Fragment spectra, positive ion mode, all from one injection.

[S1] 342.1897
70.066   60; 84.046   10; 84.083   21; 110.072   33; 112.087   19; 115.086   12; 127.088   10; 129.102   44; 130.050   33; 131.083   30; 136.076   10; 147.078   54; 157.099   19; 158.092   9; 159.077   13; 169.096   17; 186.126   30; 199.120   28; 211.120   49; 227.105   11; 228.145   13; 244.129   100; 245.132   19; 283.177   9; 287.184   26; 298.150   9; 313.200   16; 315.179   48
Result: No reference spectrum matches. No confident formula. Neutral losses: HCN to 315.179. Low-mass fragments fit 130.050 C5H8NO3+, 127.088 C6H11N2O+, 115.086 C5H11N2O+, 84.083 C5H10N+, 84.046 C4H6NO+, 70.066 C4H8N+. Often a marker: 84.083 (lysine or pipecolate immonium), 70.066 (proline immonium); isomers are possible. Retention time: 1.2 min.

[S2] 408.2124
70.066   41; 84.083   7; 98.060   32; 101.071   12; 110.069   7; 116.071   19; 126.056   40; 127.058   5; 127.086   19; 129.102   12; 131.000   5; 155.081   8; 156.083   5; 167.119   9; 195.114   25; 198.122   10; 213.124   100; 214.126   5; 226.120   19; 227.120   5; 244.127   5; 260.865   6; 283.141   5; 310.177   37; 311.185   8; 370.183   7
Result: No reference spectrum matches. Formula candidates: C20H30N3O6+ (84% of fragment height). Low-mass fragments fit 116.071 C5H10NO2+, 101.071 C4H9N2O+, 70.066 C4H8N+. Often a marker: 70.066 (proline immonium); isomers are possible. Retention time: 1.2 min.

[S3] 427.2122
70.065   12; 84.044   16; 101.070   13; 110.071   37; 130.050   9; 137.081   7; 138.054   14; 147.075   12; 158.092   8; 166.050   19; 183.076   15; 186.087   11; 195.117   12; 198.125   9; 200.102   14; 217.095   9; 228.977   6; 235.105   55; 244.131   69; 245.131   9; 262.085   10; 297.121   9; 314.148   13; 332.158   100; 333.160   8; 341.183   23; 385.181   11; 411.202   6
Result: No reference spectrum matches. No confident formula. Low-mass fragments fit 101.070 C4H9N2O+, 70.065 C4H8N+. Retention time: 1.3 min.

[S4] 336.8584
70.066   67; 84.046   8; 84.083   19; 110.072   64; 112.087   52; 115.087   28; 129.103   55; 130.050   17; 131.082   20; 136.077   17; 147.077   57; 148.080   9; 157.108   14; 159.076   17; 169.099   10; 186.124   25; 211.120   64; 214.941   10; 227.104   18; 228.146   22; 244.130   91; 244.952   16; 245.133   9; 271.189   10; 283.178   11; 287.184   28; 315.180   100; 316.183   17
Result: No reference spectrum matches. No confident formula. Low-mass fragments fit 115.087 C5H11N2O+, 84.083 C5H10N+, 70.066 C4H8N+. Often a marker: 84.083 (lysine or pipecolate immonium), 70.066 (proline immonium); isomers are possible. Retention time: 1.3 min.

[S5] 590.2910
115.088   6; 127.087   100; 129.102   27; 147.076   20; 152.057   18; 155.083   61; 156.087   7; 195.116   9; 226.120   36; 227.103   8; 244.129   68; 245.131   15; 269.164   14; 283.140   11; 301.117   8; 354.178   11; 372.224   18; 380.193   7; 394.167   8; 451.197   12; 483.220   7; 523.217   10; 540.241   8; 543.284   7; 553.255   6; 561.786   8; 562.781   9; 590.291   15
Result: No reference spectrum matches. No confident formula. Low-mass fragments fit 147.076 C5H11N2O3+, 115.088 C5H11N2O+. Retention time: 1.3 min.

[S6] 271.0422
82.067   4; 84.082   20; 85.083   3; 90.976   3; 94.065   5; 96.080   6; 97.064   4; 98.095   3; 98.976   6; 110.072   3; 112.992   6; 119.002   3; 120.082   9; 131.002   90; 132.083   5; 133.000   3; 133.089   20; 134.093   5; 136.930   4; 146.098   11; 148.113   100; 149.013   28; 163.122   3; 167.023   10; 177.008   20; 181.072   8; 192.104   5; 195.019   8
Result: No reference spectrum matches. No confident formula. Low-mass fragments fit 120.082 C8H10N+. Retention time: 1.4 min.

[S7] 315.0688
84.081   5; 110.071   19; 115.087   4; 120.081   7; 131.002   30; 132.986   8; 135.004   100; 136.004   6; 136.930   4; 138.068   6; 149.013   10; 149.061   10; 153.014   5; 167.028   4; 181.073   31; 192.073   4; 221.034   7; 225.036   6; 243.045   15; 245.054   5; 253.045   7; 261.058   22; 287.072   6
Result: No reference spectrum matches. Formula candidates: C12H16ClN4O2S+ (100% of fragment height). Neutral losses: C6H12O6 to 135.004. Low-mass fragments fit 84.081 C5H10N+. Retention time: 1.4 min.

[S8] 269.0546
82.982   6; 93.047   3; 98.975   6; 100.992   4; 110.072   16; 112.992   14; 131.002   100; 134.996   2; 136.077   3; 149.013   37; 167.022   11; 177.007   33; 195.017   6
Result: Likely metal adduct ion. Estimated probability 0.70. Retention time: 1.5 min.

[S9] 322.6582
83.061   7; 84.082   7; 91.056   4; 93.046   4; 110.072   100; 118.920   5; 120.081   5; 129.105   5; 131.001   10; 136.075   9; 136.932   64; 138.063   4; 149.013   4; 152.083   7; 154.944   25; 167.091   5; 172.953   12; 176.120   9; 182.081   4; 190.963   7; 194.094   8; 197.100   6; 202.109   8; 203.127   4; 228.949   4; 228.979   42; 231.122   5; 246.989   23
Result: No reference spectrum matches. No confident formula. Low-mass fragments fit 84.082 C5H10N+, 83.061 C4H7N2+. Retention time: 1.5 min.

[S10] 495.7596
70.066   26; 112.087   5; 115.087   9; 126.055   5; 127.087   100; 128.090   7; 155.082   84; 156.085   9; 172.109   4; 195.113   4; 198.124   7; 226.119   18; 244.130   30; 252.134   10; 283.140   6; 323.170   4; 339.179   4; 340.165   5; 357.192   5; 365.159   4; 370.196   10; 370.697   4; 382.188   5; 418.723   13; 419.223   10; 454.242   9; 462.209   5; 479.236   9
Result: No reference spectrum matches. No confident formula. Low-mass fragments fit 115.087 C5H11N2O+, 70.066 C4H8N+. Often a marker: 70.066 (proline immonium); isomers are possible. Retention time: 1.7 min.

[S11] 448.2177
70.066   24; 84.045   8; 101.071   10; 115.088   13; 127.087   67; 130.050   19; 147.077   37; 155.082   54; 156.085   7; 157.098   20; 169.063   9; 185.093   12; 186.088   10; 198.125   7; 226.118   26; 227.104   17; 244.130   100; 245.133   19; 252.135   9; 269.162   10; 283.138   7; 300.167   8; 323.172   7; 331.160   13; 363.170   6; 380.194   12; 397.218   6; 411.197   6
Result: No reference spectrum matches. No confident formula. Low-mass fragments fit 115.088 C5H11N2O+, 101.071 C4H9N2O+, 84.045 C4H6NO+, 70.066 C4H8N+. Often a marker: 70.066 (proline immonium); isomers are possible. Retention time: 1.7 min.

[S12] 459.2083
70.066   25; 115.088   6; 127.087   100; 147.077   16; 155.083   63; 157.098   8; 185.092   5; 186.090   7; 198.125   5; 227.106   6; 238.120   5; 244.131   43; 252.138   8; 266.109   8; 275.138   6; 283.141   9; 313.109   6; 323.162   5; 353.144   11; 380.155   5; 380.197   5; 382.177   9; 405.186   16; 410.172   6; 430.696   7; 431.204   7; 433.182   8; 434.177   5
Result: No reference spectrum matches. No confident formula. Low-mass fragments fit 115.088 C5H11N2O+, 70.066 C4H8N+. Often a marker: 70.066 (proline immonium); isomers are possible. Retention time: 1.8 min.

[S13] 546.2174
136.076   10 "C8H10NO+"; 155.045   3 "C6H7N2O3+"; 155.082   4; 156.027   8; 181.058   3; 214.048   9; 249.158   3; 253.043   4; 271.143   4; 316.163   4; 317.151   3; 326.190   4; 332.128   3; 342.179   24; 343.182   7; 350.137   5; 414.164   37; 415.169   13; 431.190   5 "C19H28N4NaO6+"; 432.175   56; 433.179   11; 457.205   65; 458.208   18; 511.179   3; 518.193   5; 529.192   45 "C23H30N4NaO9+"; 530.196   13; 546.216   100 "C23H33N5NaO9+ precursor"
Result: C23H33N5NaO9+; most likely C23H33N5O9 as [M+Na]+. No structure assigned. Likely class: Polypeptides. Estimated probability 0.99. Retention time: 1.8 min.
Ranked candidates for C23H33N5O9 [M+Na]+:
- 0.09 CC(C)CC(N)C(=O)NC(Cc1ccc(O)cc1)C(=O)NC(CC(=O)O)C(=O)NC(CC(N)=O)C(=O)O (in silico)
- 0.07 CCC(C)C(N)C(=O)NC(Cc1ccc(O)cc1)C(=O)NC(CC(=O)O)C(=O)NC(CC(N)=O)C(=O)O (in silico)
- 0.84 something else

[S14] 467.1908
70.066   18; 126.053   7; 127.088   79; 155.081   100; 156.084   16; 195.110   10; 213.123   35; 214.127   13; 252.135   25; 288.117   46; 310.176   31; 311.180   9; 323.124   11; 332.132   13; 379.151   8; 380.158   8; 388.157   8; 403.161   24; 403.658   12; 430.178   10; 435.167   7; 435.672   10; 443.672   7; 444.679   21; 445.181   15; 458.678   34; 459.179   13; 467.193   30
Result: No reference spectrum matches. No confident formula. Low-mass fragments fit 70.066 C4H8N+. Often a marker: 70.066 (proline immonium); isomers are possible. Retention time: 1.8 min.

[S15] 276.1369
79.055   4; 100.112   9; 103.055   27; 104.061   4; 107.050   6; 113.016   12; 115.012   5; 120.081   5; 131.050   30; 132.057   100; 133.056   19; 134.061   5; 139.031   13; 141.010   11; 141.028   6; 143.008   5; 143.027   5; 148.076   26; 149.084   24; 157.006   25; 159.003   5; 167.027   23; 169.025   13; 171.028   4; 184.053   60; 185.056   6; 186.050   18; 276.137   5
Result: Probably not a sample metabolite as such: calcium adduct ion, CaC10H24N2O4+. Estimated probability 0.52. Retention time: 1.9 min.

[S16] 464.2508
70.066   9 "C4H8N+"; 98.061   4; 126.055   6 "C6H8NO2+"; 127.087   58 "C6H11N2O+"; 128.090   4; 155.082   100 "C7H11N2O2+"; 156.086   8; 167.119   4; 195.114   12 "C10H15N2O2+"; 213.124   54 "C10H17N2O3+"; 214.126   6; 224.139   4; 252.135   25 "C12H18N3O3+"; 253.139   5; 288.118   8 "C11H18N3O6+"; 310.176   42; 311.179   13; 349.191   7; 365.155   3; 385.146   4; 388.159   3; 403.160   4; 403.666   4; 407.229   3; 436.172   3; 444.679   7; 458.676   6; 464.255   3 "C22H34N5O6+ precursor"
Result: Likely NCC(=O)N1CCCC1C(=O)N1CCCC1C(=O)N1CCCC1C(=O)N1CCCC1C(=O)O or a close isomer (C22H33N5O6, [M+H]+). Likely class: Polypeptides. Estimated probability 0.73. Retention time: 1.9 min.
Ranked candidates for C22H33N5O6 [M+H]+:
- 0.73 NCC(=O)N1CCCC1C(=O)N1CCCC1C(=O)N1CCCC1C(=O)N1CCCC1C(=O)O
- 0.27 something else

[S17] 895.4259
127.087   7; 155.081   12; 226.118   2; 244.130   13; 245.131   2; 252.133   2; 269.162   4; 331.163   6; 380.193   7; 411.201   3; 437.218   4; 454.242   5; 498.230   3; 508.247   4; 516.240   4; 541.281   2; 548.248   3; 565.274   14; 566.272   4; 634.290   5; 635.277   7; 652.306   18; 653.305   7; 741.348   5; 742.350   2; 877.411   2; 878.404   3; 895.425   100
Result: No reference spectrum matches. No confident formula. Neutral losses: NH3 to 878.404, H2O to 877.411. Retention time: 1.9 min.

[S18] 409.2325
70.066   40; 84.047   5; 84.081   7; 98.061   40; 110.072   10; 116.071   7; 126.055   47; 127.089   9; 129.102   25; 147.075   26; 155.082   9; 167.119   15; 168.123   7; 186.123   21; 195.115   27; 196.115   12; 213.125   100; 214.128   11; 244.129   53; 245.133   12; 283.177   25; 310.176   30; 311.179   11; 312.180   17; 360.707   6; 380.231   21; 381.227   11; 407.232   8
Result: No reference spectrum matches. No confident formula. Low-mass fragments fit 116.071 C5H10NO2+, 84.081 C5H10N+, 70.066 C4H8N+. Often a marker: 70.066 (proline immonium); isomers are possible. Retention time: 2.0 min.

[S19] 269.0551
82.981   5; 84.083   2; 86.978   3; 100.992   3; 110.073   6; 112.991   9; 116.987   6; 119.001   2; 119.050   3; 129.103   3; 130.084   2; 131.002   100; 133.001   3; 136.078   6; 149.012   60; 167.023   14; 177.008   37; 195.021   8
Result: Likely metal adduct ion. Estimated probability 0.70. Retention time: 2.0 min.

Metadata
Sample origin: Homo sapiens
Acquired on: maXis
Extract: methanol
Material: saliva
Time: time point 7
Title: SEED - Saliva Metabolomics
MassIVE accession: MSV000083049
